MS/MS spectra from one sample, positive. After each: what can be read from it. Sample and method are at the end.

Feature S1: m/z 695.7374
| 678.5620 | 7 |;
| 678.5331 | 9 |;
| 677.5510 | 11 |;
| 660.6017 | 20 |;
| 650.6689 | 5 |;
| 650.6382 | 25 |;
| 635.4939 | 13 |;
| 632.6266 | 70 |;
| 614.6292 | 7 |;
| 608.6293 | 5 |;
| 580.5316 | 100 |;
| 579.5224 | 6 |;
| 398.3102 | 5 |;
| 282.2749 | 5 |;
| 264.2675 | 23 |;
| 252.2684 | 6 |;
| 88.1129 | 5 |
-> Likely inorganic or metal-containing ion. (p = 0.80). RT = 9.0 min

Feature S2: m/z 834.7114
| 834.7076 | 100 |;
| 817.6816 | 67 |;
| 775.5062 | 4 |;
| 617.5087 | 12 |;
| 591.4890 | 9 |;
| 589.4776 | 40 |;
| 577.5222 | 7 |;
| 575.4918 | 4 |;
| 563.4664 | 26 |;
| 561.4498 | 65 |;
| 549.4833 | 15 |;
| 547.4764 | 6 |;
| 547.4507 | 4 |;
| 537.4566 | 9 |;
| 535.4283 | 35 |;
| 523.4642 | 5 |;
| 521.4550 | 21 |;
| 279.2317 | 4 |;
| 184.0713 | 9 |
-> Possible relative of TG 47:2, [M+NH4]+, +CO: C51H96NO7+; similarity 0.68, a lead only. RT = 9.0 min

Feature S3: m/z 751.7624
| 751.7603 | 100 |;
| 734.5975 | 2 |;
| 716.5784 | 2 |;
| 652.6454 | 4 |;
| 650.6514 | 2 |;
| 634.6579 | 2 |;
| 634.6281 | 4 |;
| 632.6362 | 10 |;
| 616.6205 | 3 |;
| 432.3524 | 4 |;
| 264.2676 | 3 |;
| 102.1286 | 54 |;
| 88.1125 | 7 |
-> Ranked ion formulas (unconfirmed): C48H99N2O3+ (score 0.21, explains 58%). Small ions: 102.1286 C6H16N+, 88.1125 C5H14N+. RT = 9.0 min

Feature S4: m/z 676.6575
| 658.6441 | 100 | = C44H84NO2+;
| 640.6332 | 12 | = C44H82NO+;
| 310.3051 | 6 |;
| 292.2989 | 23 | = C20H38N+;
| 290.2827 | 4 | = C20H36N+;
| 282.2799 | 5 | = C18H36NO+;
| 264.2666 | 23 | = C18H34N+
-> A weak lead: Cer 44:2;O2, C44H85NO3, [M+H]+. (p = 0.57). RT = 8.9 min

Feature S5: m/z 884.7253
| 867.7005 | 100 | = C55H95O7+;
| 866.6804 | 11 |;
| 849.6802 | 7 |;
| 796.6095 | 19 |;
| 628.4589 | 7 | = C38H62NO6+;
| 613.4804 | 34 | = C39H65O5+;
| 611.4579 | 16 | = C38H61NO5+•;
| 599.5002 | 11 | = C39H67O4+;
| 597.4874 | 6 | = C39H65O4+;
| 589.4782 | 15 | = C37H65O5+;
| 587.4628 | 32 | = C37H63O5+;
| 575.4949 | 5 |;
| 573.4856 | 32 | = C37H65O4+;
| 563.4694 | 7 |;
| 549.4842 | 4 | = C35H65O4+;
| 277.2163 | 12 | = C18H29O2+
-> Ion C55H98NO7+, likely [M+NH4]+ of C55H94O7; structure open. (p = 0.93). RT = 8.9 min

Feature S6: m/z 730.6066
| 730.6107 | 12 | = precursor;
| 695.5706 | 17 | = C49H75O2+;
| 369.3498 | 100 | = C27H45+
-> Probably CE 22:6;O, C49H76O3, as [M+NH4]+. (p = 0.85). RT = 9.2 min

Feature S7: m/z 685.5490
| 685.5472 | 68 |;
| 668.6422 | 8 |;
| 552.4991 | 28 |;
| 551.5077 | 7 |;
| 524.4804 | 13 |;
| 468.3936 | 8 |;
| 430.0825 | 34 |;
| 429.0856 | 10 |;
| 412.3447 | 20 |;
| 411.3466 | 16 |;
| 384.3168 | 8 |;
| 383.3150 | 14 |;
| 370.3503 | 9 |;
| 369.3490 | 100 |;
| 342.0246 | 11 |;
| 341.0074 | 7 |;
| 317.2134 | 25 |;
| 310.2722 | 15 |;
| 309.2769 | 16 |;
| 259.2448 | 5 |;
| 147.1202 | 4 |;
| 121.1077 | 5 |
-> The ion is C45H74NaO3+. This ion alone may not settle the call. RT = 9.2 min

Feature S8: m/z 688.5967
| 671.5670 | 26 |;
| 670.6362 | 7 |;
| 653.6091 | 6 |;
| 384.3335 | 5 |;
| 370.3547 | 4 |;
| 369.3483 | 100 | = C27H45+;
| 319.2192 | 7 |;
| 303.2275 | 7 |;
| 287.2756 | 4 |;
| 243.2135 | 5 |;
| 203.1819 | 4 |;
| 161.1338 | 5 |;
| 149.1301 | 5 |
-> Tentative composition C47H78NO2+. (p = 0.65). RT = 9.2 min

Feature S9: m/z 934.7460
| 917.7122 | 100 | = C57H98NaO7+;
| 916.7305 | 17 | = C57H99NNaO6+;
| 899.7560 | 65 |;
| 883.7581 | 11 | = C56H101NO6+•;
| 881.7426 | 17 |;
| 775.6327 | 35 |;
| 661.4785 | 25 | = C41H66NaO5+;
| 643.5311 | 9 |;
| 637.4780 | 13 |;
| 635.5068 | 8 |;
| 617.5062 | 46 | = C37H70NaO5+;
| 615.4948 | 56 |;
| 613.4768 | 9 | = C37H66NaO5+;
| 605.5408 | 54 | = C38H71NO4+•;
| 603.5289 | 16 | = C37H72NaO4+;
| 602.5103 | 7 |;
| 601.5080 | 15 | = C38H67NO4+•;
| 599.4946 | 14 |;
| 589.4766 | 9 | = C35H66NaO5+;
| 577.5172 | 9 |;
| 575.4977 | 44 | = C35H68NaO4+;
| 491.3690 | 12 |
-> Tentative composition C57H101NNaO7+. This ion alone may not settle the call. (p = 0.79). RT = 9.2 min

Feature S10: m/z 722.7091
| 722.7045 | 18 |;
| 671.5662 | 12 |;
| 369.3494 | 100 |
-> Ranked ion formulas (unconfirmed): C50H92NO+ (score 0.16, explains 76%). RT = 9.1 min

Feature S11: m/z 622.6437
| 622.6443 | 100 | = precursor;
| 620.6517 | 2 |;
| 605.4808 | 2 |;
| 604.6318 | 33 |;
| 368.3809 | 2 |;
| 354.3702 | 11 | = C23H48NO+;
| 286.3088 | 5 | = C18H40NO+;
| 268.2991 | 22 | = C18H38N+
-> Tentative composition C41H84NO2+. This scan alone may not settle the call. (p = 0.77). RT = 9.2 min

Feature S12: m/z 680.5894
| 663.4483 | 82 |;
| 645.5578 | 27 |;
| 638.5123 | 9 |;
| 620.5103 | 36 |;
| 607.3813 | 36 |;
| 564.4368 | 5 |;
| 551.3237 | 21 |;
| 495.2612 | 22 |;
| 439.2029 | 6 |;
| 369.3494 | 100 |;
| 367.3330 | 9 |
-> Tentative composition C45H78NO3+. This scan alone may not settle the call. RT = 9.1 min

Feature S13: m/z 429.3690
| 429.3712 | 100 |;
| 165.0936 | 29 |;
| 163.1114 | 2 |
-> The ion is C29H49O2+. This scan alone may not settle the call. RT = 8.9 min

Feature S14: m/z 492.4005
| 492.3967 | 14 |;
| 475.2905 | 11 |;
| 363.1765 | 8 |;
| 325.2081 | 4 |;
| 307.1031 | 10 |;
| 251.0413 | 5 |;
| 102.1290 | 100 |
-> Tentative composition C30H54NO4+. This scan alone may not settle the call. RT = 9.0 min

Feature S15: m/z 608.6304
| 608.6311 | 100 | = precursor;
| 590.6176 | 40 |;
| 340.3581 | 11 | = C22H46NO+;
| 286.3091 | 6 | = C18H40NO+;
| 268.2993 | 35 | = C18H38N+
-> Ion C40H82NO2+, likely [M+H]+ of C40H81NO2; structure open. (p = 1.00). RT = 9.0 min.
Structure candidates for C40H81NO2 [M+H]+, most likely first: 0.30 N-[(2S,3R)-3-hydroxyoctadecan-2-yl]docosanamide, CCCCCCCCCCCCCCCCCCCCCC(=O)NC(C)C(O)CCCCCCCCCCCCCCC; 0.05 CCCCCCCCCCCCCCCCCCCCCC(=O)NC(CO)CCCCCCCCCCCCCCCC (in silico); 0.65 other

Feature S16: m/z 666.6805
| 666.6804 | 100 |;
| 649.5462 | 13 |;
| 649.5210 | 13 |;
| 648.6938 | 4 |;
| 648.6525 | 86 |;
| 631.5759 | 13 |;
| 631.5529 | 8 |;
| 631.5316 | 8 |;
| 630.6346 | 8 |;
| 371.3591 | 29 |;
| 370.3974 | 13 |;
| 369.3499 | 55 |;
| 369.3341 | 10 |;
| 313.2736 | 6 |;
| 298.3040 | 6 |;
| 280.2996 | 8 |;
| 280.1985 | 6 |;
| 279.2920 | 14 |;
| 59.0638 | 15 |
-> Likely inorganic or metal-containing ion. This scan alone may not settle the call. (p = 0.76). RT = 9.0 min

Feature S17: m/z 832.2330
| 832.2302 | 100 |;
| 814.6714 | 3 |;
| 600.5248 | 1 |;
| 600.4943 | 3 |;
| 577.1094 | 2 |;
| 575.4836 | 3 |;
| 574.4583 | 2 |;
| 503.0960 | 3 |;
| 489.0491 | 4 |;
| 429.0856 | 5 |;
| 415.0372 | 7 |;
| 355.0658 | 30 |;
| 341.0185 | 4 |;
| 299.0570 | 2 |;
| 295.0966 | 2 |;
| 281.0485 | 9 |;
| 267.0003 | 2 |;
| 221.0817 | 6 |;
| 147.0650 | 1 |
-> Likely siloxane background ion. (p = 0.95). RT = 9.1 min

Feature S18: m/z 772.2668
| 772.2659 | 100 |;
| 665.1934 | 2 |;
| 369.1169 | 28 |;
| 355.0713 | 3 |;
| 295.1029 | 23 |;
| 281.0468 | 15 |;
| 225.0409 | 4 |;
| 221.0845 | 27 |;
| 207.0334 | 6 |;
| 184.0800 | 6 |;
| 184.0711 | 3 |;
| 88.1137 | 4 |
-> Likely siloxane background ion. (p = 0.95). RT = 9.1 min

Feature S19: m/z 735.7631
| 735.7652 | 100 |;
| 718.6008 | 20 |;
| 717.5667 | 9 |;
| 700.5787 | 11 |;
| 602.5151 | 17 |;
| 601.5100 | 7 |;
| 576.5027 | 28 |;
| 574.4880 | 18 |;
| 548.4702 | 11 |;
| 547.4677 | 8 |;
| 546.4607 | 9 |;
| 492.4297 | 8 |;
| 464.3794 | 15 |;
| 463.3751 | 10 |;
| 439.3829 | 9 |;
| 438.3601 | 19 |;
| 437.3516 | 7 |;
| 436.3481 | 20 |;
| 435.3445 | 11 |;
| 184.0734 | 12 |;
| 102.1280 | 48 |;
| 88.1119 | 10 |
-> Small ions: 102.1280 C6H16N+, 88.1119 C5H14N+. RT = 9.0 min

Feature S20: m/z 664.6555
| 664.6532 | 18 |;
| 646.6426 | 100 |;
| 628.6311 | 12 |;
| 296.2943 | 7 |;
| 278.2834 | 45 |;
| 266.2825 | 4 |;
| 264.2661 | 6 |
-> The ion is C43H86NO3+. RT = 9.1 min

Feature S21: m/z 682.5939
| 682.5937 | 100 | = precursor;
| 665.4528 | 22 |;
| 664.6552 | 22 |;
| 647.5956 | 4 |;
| 577.5140 | 48 | = C37H69O4+;
| 553.3235 | 7 |;
| 549.4803 | 4 |;
| 497.2732 | 6 |;
| 496.2689 | 4 |;
| 465.3960 | 8 | = C29H53O4+;
| 437.3597 | 5 | = C27H49O4+;
| 411.3367 | 4 |;
| 409.3280 | 51 | = C25H45O4+;
| 385.3503 | 7 |;
| 383.3101 | 46 |;
| 381.2950 | 4 |;
| 369.3582 | 4 |;
| 369.3430 | 5 |;
| 307.2605 | 7 | = C20H35O2+;
| 282.2765 | 5 | = C18H36NO+;
| 265.2521 | 5 | = C18H33O+;
| 184.0691 | 4 |
-> Ion C41H80NO6+, likely [M+NH4]+ of C41H76O6; structure open. This scan alone may not settle the call. (p = 0.92). RT = 8.9 min

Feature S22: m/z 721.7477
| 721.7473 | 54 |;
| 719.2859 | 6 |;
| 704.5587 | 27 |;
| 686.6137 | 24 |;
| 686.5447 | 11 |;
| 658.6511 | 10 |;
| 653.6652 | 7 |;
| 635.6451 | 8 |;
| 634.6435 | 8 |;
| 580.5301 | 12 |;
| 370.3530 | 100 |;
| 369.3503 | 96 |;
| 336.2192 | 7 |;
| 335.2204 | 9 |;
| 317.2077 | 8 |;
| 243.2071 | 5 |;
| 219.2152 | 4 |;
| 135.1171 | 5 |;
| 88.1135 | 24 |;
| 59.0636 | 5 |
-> Ranked ion formulas (unconfirmed): C47H97N2O2+ (score 0.11, explains 42%). RT = 9.1 min

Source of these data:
Organism or sample type: Homo sapiens
Sample: time: visit 1; material: plasma; clinical group: metabolic syndrome
Project: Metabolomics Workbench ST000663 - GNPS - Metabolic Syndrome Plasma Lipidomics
